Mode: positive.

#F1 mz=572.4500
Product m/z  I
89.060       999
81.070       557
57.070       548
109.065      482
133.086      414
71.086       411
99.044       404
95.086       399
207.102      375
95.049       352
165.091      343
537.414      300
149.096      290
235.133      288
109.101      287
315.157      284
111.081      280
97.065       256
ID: Likely formula C32H58O7 ([M+NH4]+, ion C32H62NO7+). RT = 368 s.
Fragment ions: m/z 57.070 C4H9+; m/z 71.086 C5H11+; m/z 81.070 C6H9+; m/z 95.049 C6H7O+; m/z 95.086 C7H11+; m/z 97.065 C6H9O+; m/z 99.044 C5H7O2+; m/z 109.065 C7H9O+; m/z 109.101 C8H13+; m/z 111.081 C7H11O+; m/z 165.091 C10H13O2+; m/z 207.102 C12H15O3+; m/z 235.133 C14H19O3+; m/z 537.414 C32H57O6+ (loss of H2O + NH3)

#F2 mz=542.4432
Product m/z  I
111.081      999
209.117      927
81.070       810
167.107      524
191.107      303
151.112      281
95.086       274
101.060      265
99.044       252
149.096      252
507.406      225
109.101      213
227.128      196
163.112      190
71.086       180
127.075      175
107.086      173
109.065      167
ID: Likely formula C31H56O6 ([M+NH4]+, ion C31H60NO6+). A better scan would help confirm this. RT = 371 s.
Fragment ions: m/z 71.086 C5H11+; m/z 81.070 C6H9+; m/z 95.086 C7H11+; m/z 99.044 C5H7O2+; m/z 101.060 C5H9O2+; m/z 107.086 C8H11+; m/z 109.065 C7H9O+; m/z 109.101 C8H13+; m/z 111.081 C7H11O+; m/z 127.075 C7H11O2+; m/z 151.112 C10H15O+; m/z 163.112 C11H15O+; m/z 167.107 C10H15O2+; m/z 191.107 C12H15O2+; m/z 209.117 C12H17O3+; m/z 227.128 C12H19O4+; m/z 507.406 C31H55O5+ (loss of H2O + NH3)

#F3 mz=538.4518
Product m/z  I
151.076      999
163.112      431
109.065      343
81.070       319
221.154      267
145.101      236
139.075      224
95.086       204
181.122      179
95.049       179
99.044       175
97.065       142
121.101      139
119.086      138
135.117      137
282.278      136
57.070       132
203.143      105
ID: Low-mass fragments fit 145.101 C11H13+, 135.117 C10H15+, 119.086 C9H11+, 95.086 C7H11+, 81.070 C6H9+, 57.070 C4H9+. No confident formula. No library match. RT = 366 s

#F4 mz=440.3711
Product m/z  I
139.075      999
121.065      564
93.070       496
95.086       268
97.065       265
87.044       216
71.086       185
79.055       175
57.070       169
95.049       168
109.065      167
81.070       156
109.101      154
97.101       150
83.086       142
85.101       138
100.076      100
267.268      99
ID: Candidate ion formulas, none certain: C26H50NO4+ (score 0.51, explains 100%). Under C26H50NO4+: peaks explained: 267.268 C18H35O+, 139.075 C8H11O2+, 121.065 C8H9O+, 109.101 C8H13+, 109.065 C7H9O+, 100.076 C5H10NO+, 97.101 C7H13+, 97.065 C6H9O+, 95.086 C7H11+, 95.049 C6H7O+, 93.070 C7H9+, 87.044 C4H7O2+, 85.101 C6H13+, 83.086 C6H11+, 81.070 C6H9+, 79.055 C6H7+, 71.086 C5H11+, 57.070 C4H9+. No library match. RT = 375 s

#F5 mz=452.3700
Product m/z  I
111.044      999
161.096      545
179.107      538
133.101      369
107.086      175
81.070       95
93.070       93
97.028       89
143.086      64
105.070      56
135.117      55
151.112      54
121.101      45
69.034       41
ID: Tentative composition C27H50NO4+. RT = 364 s.
Fragment ions: m/z 69.034 C4H5O+; m/z 81.070 C6H9+; m/z 93.070 C7H9+; m/z 97.028 C5H5O2+; m/z 105.070 C8H9+; m/z 107.086 C8H11+; m/z 111.044 C6H7O2+; m/z 135.117 C10H15+; m/z 143.086 C11H11+; m/z 151.112 C10H15O+; m/z 161.096 C11H13O+; m/z 179.107 C11H15O2+

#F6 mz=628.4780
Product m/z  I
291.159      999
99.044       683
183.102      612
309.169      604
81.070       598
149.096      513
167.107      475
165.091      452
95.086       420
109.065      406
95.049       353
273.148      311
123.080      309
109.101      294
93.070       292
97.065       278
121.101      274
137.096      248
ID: Tentative composition C35H66NO8+. RT = 370 s.
Fragment ions: m/z 81.070 C6H9+; m/z 93.070 C7H9+; m/z 95.049 C6H7O+; m/z 95.086 C7H11+; m/z 97.065 C6H9O+; m/z 99.044 C5H7O2+; m/z 109.065 C7H9O+; m/z 109.101 C8H13+; m/z 137.096 C9H13O+; m/z 165.091 C10H13O2+; m/z 167.107 C10H15O2+; m/z 183.102 C10H15O3+; m/z 273.148 C17H21O3+; m/z 291.159 C17H23O4+; m/z 309.169 C17H25O5+

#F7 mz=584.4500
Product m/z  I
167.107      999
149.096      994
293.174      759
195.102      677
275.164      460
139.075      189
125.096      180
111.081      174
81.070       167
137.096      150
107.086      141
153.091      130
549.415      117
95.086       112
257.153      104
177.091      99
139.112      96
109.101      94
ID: Tentative composition C33H62NO7+. RT = 373 s.
Fragment ions: m/z 81.070 C6H9+; m/z 95.086 C7H11+; m/z 107.086 C8H11+; m/z 109.101 C8H13+; m/z 111.081 C7H11O+; m/z 137.096 C9H13O+; m/z 139.075 C8H11O2+; m/z 139.112 C9H15O+; m/z 153.091 C9H13O2+; m/z 167.107 C10H15O2+; m/z 177.091 C11H13O2+; m/z 195.102 C11H15O3+; m/z 257.153 C17H21O2+; m/z 275.164 C17H23O3+; m/z 293.174 C17H25O4+; m/z 549.415 C33H57O6+ (loss of H2O + NH3)

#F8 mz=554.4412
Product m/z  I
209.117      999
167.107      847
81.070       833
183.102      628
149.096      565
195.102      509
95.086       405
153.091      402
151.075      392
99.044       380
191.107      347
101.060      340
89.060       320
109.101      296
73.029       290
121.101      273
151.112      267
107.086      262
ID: Tentative composition C32H60NO6+. This ion alone may not settle the call. RT = 366 s.
Fragment ions: m/z 73.029 C3H5O2+; m/z 81.070 C6H9+; m/z 95.086 C7H11+; m/z 99.044 C5H7O2+; m/z 101.060 C5H9O2+; m/z 107.086 C8H11+; m/z 109.101 C8H13+; m/z 151.075 C9H11O2+; m/z 151.112 C10H15O+; m/z 153.091 C9H13O2+; m/z 167.107 C10H15O2+; m/z 183.102 C10H15O3+; m/z 191.107 C12H15O2+; m/z 195.102 C11H15O3+; m/z 209.117 C12H17O3+

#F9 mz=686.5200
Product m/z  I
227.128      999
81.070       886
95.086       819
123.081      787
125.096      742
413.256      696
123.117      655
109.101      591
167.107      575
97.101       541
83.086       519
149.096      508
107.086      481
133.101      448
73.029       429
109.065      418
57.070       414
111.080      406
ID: Tentative composition C38H72NO9+. RT = 368 s.
Fragment ions: m/z 57.070 C4H9+; m/z 73.029 C3H5O2+; m/z 81.070 C6H9+; m/z 83.086 C6H11+; m/z 95.086 C7H11+; m/z 97.101 C7H13+; m/z 107.086 C8H11+; m/z 109.065 C7H9O+; m/z 109.101 C8H13+; m/z 111.080 C7H11O+; m/z 123.117 C9H15+; m/z 167.107 C10H15O2+; m/z 227.128 C12H19O4+; m/z 413.256 C22H37O7+

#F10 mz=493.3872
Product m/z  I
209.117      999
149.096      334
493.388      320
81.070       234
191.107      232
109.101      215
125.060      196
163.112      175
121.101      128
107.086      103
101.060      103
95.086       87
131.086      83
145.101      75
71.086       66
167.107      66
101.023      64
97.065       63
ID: Candidate ion formulas, none certain: C30H53O5+ (score 0.77, explains 100%). Under C30H53O5+: main product ions: 209.117 C12H17O3+, 191.107 C12H15O2+, 167.107 C10H15O2+, 163.112 C11H15O+, 145.101 C11H13+, 131.086 C10H11+, 125.060 C7H9O2+, 109.101 C8H13+, 107.086 C8H11+, 101.060 C5H9O2+, 101.023 C4H5O3+, 97.065 C6H9O+, 95.086 C7H11+, 81.070 C6H9+, 71.086 C5H11+. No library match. RT = 367 s

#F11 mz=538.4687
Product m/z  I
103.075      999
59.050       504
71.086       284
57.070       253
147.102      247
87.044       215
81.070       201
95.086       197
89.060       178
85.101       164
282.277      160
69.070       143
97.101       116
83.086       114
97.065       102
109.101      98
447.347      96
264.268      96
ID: Likely formula C29H60O7 ([M+NH4]+, ion C29H64NO7+). A better scan would help confirm this. RT = 370 s.
Chance of each structure for C29H60O7 [M+NH4]+: CCCCCCCCCCCCCCCOCC(C)OCC(C)OCCOCCOCCOCCO: 0.23; CCCCCCCCCCCCCCOCC(C)OCC(C)OCC(C)OCCOCCOCCO: 0.05; CCCCCCCCCCCCCOCC(C)OCC(C)OCC(C)OCC(C)OCCOCCO: 0.03; none of these: 0.69
Fragment ions: m/z 57.070 C4H9+; m/z 59.050 C3H7O+; m/z 69.070 C5H9+; m/z 71.086 C5H11+; m/z 81.070 C6H9+; m/z 83.086 C6H11+; m/z 85.101 C6H13+; m/z 87.044 C4H7O2+; m/z 95.086 C7H11+; m/z 97.065 C6H9O+; m/z 97.101 C7H13+; m/z 103.075 C5H11O2+; m/z 109.101 C8H13+; m/z 147.102 C7H15O3+; m/z 264.268 C18H34N+

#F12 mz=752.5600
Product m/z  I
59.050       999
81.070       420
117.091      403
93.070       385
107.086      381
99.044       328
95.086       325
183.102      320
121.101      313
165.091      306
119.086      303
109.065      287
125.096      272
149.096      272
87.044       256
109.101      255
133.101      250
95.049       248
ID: Tentative composition C43H79NO7P+. A better scan would help confirm this. RT = 375 s.
Fragment ions: m/z 59.050 C3H7O+; m/z 81.070 C6H9+; m/z 87.044 C4H7O2+; m/z 93.070 C7H9+; m/z 95.049 C6H7O+; m/z 95.086 C7H11+; m/z 99.044 C5H7O2+; m/z 107.086 C8H11+; m/z 109.065 C7H9O+; m/z 109.101 C8H13+; m/z 117.091 C6H13O2+; m/z 119.086 C9H11+; m/z 165.091 C10H13O2+; m/z 183.102 C10H15O3+

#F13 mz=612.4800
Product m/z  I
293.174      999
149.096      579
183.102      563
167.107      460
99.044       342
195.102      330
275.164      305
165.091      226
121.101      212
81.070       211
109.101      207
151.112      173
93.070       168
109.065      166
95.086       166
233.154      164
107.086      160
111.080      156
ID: Tentative composition C35H66NO7+. RT = 376 s.
Fragment ions: m/z 81.070 C6H9+; m/z 93.070 C7H9+; m/z 95.086 C7H11+; m/z 99.044 C5H7O2+; m/z 107.086 C8H11+; m/z 109.065 C7H9O+; m/z 109.101 C8H13+; m/z 111.080 C7H11O+; m/z 151.112 C10H15O+; m/z 165.091 C10H13O2+; m/z 167.107 C10H15O2+; m/z 183.102 C10H15O3+; m/z 195.102 C11H15O3+; m/z 233.154 C15H21O2+; m/z 275.164 C17H23O3+; m/z 293.174 C17H25O4+

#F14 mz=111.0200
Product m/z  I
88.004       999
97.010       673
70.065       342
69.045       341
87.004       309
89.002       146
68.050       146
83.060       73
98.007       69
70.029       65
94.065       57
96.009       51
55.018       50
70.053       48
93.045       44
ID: No confident formula. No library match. RT = 366 s

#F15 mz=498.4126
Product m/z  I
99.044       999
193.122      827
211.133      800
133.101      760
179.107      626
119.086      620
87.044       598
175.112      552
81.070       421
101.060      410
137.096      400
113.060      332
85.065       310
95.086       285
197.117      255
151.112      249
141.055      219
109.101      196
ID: Low-mass fragments fit 119.086 C9H11+, 109.101 C8H13+, 95.086 C7H11+, 87.044 C4H7O2+, 85.065 C5H9O+, 81.070 C6H9+. Candidate ion formulas, none certain: C29H56NO5+ (score 0.45, explains 100%). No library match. RT = 368 s

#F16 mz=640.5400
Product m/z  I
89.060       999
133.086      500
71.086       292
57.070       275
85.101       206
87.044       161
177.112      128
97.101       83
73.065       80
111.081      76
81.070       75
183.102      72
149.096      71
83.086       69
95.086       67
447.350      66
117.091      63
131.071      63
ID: Tentatively CCCCCCCCCCCCCCCCCCOCCOCCOCCOCCOCCOCCOCCOCCO or a related isomer (C34H70O9, [M+NH4]+). RT = 374 s.
Chance of each structure for C34H70O9 [M+NH4]+: CCCCCCCCCCCCCCCCCCOCCOCCOCCOCCOCCOCCOCCOCCO: 0.58; none of these: 0.42
Fragment ions: m/z 57.070 C4H9+; m/z 71.086 C5H11+; m/z 73.065 C4H9O+; m/z 81.070 C6H9+; m/z 83.086 C6H11+; m/z 85.101 C6H13+; m/z 87.044 C4H7O2+; m/z 95.086 C7H11+; m/z 97.101 C7H13+; m/z 111.081 C7H11O+; m/z 117.091 C6H13O2+; m/z 131.071 C6H11O3+; m/z 183.102 C10H15O3+

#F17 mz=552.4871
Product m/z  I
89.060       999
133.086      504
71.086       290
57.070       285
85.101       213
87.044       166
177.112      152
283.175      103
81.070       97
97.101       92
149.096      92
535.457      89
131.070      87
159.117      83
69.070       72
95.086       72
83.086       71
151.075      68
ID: Likely formula C30H62O7 ([M+NH4]+, ion C30H66NO7+). RT = 375 s.
Chance of each structure for C30H62O7 [M+NH4]+: CCCCCCCCCCCCCCCCCCOCCOCCOCCOCCOCCOCCO: 0.38; none of these: 0.62
Fragment ions: m/z 57.070 C4H9+; m/z 69.070 C5H9+; m/z 71.086 C5H11+; m/z 81.070 C6H9+; m/z 83.086 C6H11+; m/z 85.101 C6H13+; m/z 87.044 C4H7O2+; m/z 95.086 C7H11+; m/z 97.101 C7H13+; m/z 131.070 C6H11O3+; m/z 151.075 C9H11O2+; m/z 159.117 C12H15+; m/z 283.175 C12H27O7+; m/z 535.457 C30H63O7+ (loss of NH3)

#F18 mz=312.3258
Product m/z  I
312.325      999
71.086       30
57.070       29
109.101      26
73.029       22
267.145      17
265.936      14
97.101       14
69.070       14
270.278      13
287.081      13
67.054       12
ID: Likely formula C20H41NO ([M+H]+, ion C20H42NO+). RT = 376 s.
Chance of each structure for C20H41NO [M+H]+: Icosanamide, CCCCCCCCCCCCCCCCCCCC(N)=O: 0.27; 1-aminoicosan-3-one, CCCCCCCCCCCCCCCCCC(=O)CCN: 0.04; none of these: 0.69
Fragment ions: m/z 57.070 C4H9+; m/z 67.054 C5H7+; m/z 69.070 C5H9+; m/z 71.086 C5H11+; m/z 97.101 C7H13+; m/z 109.101 C8H13+; m/z 270.278 C17H36NO+ (loss of C3H6); m/z 312.325 precursor

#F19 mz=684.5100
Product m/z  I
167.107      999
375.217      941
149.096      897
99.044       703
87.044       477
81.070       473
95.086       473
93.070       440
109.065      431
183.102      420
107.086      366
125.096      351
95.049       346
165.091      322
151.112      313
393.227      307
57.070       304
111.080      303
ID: Low-mass fragments fit 151.112 C10H15O+, 107.086 C8H11+, 95.086 C7H11+, 93.070 C7H9+, 87.044 C4H7O2+, 81.070 C6H9+, 57.070 C4H9+. Candidate ion formulas, none certain: C35H76NO7P2+ (score 0.13, explains 100%). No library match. RT = 369 s

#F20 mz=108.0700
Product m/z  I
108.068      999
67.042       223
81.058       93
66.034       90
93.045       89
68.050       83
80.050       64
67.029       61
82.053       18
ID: Low-mass fragments fit 93.045 C5H5N2+, 80.050 C5H6N+, 68.050 C4H6N+, 67.029 C3H3N2+, 66.034 C4H4N+. No confident formula. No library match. RT = 370 s

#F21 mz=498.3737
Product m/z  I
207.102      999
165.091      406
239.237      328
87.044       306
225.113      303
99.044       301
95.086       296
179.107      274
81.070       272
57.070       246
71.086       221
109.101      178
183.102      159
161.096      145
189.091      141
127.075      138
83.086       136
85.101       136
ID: Low-mass fragments fit 109.101 C8H13+, 95.086 C7H11+, 87.044 C4H7O2+, 85.101 C6H13+, 83.086 C6H11+, 81.070 C6H9+, 71.086 C5H11+, 57.070 C4H9+. No confident formula. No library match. RT = 364 s

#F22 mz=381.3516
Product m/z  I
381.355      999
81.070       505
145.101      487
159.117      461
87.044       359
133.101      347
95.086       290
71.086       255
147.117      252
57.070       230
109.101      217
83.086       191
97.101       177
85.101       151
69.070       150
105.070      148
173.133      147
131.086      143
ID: Candidate ion formulas, none certain: C28H45+ (score 0.75, explains 94%). Under C28H45+: assigned ions: 173.133 C13H17+, 159.117 C12H15+, 147.117 C11H15+, 145.101 C11H13+, 131.086 C10H11+, 109.101 C8H13+, 105.070 C8H9+, 97.101 C7H13+, 95.086 C7H11+, 85.101 C6H13+, 83.086 C6H11+, 81.070 C6H9+, 71.086 C5H11+, 69.070 C5H9+, 57.070 C4H9+. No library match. RT = 368 s

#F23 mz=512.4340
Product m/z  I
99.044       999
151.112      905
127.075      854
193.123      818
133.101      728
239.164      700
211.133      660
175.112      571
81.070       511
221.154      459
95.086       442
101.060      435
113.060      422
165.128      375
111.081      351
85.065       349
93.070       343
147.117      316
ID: Tentative composition C30H58NO5+. A better scan would help confirm this. RT = 373 s.
Fragment ions: m/z 81.070 C6H9+; m/z 85.065 C5H9O+; m/z 93.070 C7H9+; m/z 95.086 C7H11+; m/z 99.044 C5H7O2+; m/z 101.060 C5H9O2+; m/z 111.081 C7H11O+; m/z 113.060 C6H9O2+; m/z 127.075 C7H11O2+; m/z 147.117 C11H15+; m/z 151.112 C10H15O+; m/z 165.128 C11H17O+; m/z 175.112 C12H15O+; m/z 193.123 C12H17O2+; m/z 211.133 C12H19O3+; m/z 221.154 C14H21O2+; m/z 239.164 C14H23O3+

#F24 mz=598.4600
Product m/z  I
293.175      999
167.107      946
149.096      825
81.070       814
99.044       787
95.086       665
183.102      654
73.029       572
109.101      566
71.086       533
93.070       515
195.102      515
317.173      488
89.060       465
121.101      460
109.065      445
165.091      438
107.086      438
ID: Low-mass fragments fit 109.101 C8H13+, 107.086 C8H11+, 95.086 C7H11+, 93.070 C7H9+, 89.060 C4H9O2+, 81.070 C6H9+, 73.029 C3H5O2+, 71.086 C5H11+. No confident formula. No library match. RT = 371 s

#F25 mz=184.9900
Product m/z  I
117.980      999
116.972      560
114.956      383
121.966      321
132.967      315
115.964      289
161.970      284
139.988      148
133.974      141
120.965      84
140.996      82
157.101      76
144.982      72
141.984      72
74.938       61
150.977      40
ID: Likely inorganic or metal-containing ion. RT = 374 s

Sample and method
Sample origin: Homo sapiens
Mass spectrometer: Q Exactive
Study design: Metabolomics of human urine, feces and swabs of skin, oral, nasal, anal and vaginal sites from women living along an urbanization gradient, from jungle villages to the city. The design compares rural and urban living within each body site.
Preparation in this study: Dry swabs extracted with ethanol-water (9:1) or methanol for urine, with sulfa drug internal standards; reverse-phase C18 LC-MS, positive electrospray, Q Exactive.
Material: vagina
Method: C18 positive ESI, Q Exactive
Clinical group: healthy
Extract: ethanol-water (9:1)
Study: Amerindians UrbanizationGradient
Accession: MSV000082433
